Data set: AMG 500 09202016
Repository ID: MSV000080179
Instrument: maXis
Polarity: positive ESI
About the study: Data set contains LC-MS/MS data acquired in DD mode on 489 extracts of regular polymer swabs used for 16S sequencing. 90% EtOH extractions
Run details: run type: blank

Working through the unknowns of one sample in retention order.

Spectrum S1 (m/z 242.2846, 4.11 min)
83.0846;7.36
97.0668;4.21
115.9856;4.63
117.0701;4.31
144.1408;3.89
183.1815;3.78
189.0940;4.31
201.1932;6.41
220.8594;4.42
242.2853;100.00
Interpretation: Ion formula probably C16H36N+.

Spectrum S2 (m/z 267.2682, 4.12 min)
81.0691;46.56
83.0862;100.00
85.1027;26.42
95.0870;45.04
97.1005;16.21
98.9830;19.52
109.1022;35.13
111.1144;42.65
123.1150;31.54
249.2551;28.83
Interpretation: The ion is C18H35O+. This scan alone may not settle the call.

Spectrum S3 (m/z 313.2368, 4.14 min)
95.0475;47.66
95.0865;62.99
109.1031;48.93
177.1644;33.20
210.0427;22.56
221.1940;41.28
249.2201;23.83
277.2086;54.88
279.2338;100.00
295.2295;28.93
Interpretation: The ion is C18H33O4+. This scan alone may not settle the call. Some main peaks are unassigned, so the spectrum may be mixed.

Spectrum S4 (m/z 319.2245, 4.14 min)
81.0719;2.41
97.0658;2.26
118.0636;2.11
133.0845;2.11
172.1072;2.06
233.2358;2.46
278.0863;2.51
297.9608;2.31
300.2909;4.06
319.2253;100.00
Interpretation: Unassigned.

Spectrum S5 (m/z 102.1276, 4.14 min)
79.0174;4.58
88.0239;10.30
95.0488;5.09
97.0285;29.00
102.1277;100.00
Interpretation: Ion formula probably C6H16N+. This scan alone may not settle the call.

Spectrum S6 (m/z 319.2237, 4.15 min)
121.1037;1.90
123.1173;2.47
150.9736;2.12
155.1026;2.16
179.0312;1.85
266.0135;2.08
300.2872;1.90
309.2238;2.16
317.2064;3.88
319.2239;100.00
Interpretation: The ion is C18H32NaO3+. Another ion of the same compound would help confirm this.

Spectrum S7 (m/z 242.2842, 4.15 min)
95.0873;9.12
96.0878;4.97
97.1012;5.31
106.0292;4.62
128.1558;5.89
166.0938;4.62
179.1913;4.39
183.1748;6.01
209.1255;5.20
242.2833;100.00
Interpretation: Ion formula probably C16H36N+.

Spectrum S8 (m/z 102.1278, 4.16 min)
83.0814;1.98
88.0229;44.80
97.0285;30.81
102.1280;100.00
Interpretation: Ion formula probably C6H16N+.

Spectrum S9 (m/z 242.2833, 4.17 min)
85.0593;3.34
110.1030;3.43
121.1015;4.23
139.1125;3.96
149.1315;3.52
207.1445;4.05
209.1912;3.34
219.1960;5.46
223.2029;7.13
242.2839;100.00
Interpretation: Ion formula probably C16H36N+. This scan alone may not settle the call.

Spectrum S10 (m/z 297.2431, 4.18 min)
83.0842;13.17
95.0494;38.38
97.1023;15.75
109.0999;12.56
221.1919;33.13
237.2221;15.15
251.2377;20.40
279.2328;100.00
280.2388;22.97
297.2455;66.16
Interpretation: Losses from the precursor: H2O to 279.2328, CH2O2 to 251.2377, C2H4O2 to 237.2221. Small ions: 95.0494 C6H7O+.

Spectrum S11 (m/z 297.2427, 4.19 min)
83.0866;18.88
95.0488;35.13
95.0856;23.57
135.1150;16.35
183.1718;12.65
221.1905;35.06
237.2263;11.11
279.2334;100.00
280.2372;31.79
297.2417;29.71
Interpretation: The ion is C18H33O3+. This scan alone may not settle the call.

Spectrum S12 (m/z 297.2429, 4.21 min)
81.0699;19.07 <C6H9+>
95.0491;43.58 <C6H7O+>
99.0447;14.64 <C5H7O2+>
133.1030;13.75
221.1875;43.90
237.2257;15.64
261.2195;15.86 <C18H29O+ (2 H2O lost)>
279.2328;100.00 <C18H31O2+ (H2O lost)>
280.2337;30.81
297.2430;60.74 <C18H33O3+ (precursor)>
Interpretation: C18H33O3+; most likely C18H32O3 as [M+H]+. No structure assigned. This scan alone may not settle the call. Estimated probability 0.75.

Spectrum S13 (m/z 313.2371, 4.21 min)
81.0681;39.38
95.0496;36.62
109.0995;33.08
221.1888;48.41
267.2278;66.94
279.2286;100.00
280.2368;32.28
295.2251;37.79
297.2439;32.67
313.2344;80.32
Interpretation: Losses from the precursor: H2O to 295.2251. Small ions: 95.0496 C6H7O+.

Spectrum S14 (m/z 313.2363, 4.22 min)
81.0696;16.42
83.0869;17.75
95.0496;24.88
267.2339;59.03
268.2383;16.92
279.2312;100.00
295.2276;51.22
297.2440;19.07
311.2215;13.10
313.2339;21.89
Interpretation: The ion is C18H33O4+. This scan alone may not settle the call.

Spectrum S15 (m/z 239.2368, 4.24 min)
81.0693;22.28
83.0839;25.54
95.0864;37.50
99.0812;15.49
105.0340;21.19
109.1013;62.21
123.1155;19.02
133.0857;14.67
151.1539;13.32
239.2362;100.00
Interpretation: The ion is C16H31O+.

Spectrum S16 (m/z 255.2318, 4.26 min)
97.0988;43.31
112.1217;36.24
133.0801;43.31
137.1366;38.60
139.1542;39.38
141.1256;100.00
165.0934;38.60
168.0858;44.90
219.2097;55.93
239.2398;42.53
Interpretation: Losses from the precursor: 2 H2O to 219.2097.

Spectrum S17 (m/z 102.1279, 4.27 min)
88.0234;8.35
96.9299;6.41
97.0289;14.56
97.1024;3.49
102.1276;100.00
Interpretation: Ion formula probably C6H16N+.

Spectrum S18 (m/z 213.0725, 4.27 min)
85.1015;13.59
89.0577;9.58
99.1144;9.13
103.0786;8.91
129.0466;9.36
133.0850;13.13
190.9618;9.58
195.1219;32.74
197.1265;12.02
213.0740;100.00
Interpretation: Small ions: 85.1015 C6H13+.

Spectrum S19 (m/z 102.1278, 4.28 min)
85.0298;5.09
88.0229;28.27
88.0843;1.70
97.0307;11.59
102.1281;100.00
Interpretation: Ion formula probably C6H16N+. This scan alone may not settle the call.

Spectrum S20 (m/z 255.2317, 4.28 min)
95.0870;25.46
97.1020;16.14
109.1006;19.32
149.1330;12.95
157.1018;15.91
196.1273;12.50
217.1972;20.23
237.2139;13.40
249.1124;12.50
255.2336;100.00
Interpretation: Small ions: 109.1006 C8H13+, 97.1020 C7H13+.

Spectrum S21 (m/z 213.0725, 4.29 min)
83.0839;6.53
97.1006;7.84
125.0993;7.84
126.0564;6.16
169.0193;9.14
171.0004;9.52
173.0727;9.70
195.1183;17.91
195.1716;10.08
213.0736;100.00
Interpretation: Unknown.

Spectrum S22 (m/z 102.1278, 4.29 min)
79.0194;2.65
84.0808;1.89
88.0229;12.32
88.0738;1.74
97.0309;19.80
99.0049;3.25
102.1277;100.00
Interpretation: Ion formula probably C6H16N+. This scan alone may not settle the call.

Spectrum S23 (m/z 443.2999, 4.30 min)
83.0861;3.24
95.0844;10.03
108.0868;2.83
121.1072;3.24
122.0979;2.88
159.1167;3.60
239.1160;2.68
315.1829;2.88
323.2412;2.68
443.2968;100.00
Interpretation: Ion formula probably C24H43O7+.

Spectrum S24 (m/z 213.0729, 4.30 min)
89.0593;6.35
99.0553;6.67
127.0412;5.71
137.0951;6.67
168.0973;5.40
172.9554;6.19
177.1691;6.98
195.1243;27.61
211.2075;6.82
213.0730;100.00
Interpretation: Small ions: 89.0593 C4H9O2+. Possible markers: 89.0593 (polyethylene glycol unit).

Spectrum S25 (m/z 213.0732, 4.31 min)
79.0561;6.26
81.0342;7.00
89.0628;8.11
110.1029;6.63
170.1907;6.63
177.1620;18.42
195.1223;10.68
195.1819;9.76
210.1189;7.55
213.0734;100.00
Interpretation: Not annotated.

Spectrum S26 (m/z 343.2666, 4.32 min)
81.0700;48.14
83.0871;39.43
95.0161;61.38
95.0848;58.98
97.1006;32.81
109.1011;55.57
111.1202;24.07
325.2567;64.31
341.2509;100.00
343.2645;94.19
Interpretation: Ion formula probably C20H39O2S+.

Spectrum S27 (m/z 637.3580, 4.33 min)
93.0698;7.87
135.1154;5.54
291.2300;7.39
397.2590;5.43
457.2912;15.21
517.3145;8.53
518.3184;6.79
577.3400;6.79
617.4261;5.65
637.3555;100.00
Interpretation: Losses from the precursor: C6H12O6 to 457.2912. Small ions: 93.0698 C7H9+.

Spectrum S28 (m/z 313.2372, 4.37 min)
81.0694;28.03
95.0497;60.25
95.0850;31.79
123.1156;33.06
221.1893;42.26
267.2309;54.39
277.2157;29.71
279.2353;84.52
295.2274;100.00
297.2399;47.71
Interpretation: C18H33O4+; most likely C18H32O4 as [M+H]+. No structure assigned.

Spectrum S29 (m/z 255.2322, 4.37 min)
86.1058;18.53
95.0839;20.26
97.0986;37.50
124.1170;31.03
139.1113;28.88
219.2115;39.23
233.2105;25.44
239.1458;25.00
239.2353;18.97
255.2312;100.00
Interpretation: Ion formula probably C16H31O2+. Some main peaks are unassigned, so the spectrum may be mixed.

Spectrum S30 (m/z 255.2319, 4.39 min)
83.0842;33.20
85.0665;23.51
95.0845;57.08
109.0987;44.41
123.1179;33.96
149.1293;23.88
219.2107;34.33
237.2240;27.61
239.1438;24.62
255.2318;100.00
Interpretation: The ion is C16H31O2+.
